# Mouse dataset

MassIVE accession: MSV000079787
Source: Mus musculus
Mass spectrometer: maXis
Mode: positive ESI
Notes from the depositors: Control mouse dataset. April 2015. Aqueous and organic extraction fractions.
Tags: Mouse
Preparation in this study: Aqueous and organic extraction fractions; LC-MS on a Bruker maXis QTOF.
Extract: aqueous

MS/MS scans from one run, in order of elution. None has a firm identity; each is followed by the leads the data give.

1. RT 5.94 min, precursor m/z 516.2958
126.0219 33% <C2H8NO3S+> | 144.0936 19% <C11H12+•> | 147.1138 20% | 159.1149 22% | 173.1286 30% | 175.1458 16% | 187.1468 19% <C14H19+> | 197.1285 15% | 199.1473 16% <C15H19+> | 201.1608 19% | 203.1403 19% | 209.1317 34% <C16H17+> | 211.1405 15% | 213.1675 18% <C13H25S+> | 218.1335 15% | 227.1454 35% <C13H23OS+> | 227.1806 45% <C14H27S+> | 229.1576 17% <C16H21O+> | 230.1504 17% | 239.1786 22% <C18H23+> | 241.1935 16% <C18H25+> | 248.0934 18% <C10H18NO4S+> | 272.1017 15% <C16H16O4+•> | 295.2398 22% | 309.2595 14% <C20H37S+> | 319.2398 43% <C24H31+> | 337.1116 15% | 337.2489 100% | 351.1962 21% | 407.2946 15% <C25H43O2S+> | 430.1466 16% | 448.3272 18% | 449.3349 16% | 462.2607 57% | 463.2718 38% <C23H43O7S+ (loss of C3H3N)> | 473.3309 22%
Call: The ion is C26H46NO7S+.

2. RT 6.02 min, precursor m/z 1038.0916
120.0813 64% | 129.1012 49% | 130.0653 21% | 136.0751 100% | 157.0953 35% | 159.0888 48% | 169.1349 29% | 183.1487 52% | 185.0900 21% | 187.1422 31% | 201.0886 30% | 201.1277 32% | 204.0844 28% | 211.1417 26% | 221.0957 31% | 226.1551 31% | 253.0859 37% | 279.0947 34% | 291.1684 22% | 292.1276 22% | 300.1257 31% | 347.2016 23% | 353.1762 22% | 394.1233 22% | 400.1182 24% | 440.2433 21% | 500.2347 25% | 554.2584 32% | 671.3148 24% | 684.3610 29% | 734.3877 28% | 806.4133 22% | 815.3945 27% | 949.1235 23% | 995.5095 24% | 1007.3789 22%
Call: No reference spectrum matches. Formula: undetermined. By mass alone: 130.0653 C9H8N+, 120.0813 C8H10N+.

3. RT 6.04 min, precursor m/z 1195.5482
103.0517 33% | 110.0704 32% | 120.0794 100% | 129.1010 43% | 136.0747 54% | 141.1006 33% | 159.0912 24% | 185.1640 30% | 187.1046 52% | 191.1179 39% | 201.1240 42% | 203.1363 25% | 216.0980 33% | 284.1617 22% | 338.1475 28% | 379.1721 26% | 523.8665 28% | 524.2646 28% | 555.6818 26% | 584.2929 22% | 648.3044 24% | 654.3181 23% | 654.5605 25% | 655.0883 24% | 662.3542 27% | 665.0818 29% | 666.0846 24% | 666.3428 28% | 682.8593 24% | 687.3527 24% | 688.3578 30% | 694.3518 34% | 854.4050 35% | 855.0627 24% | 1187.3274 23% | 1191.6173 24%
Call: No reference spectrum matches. Formula: undetermined. By mass alone: 159.0912 C10H11N2+, 110.0704 C5H8N3+.
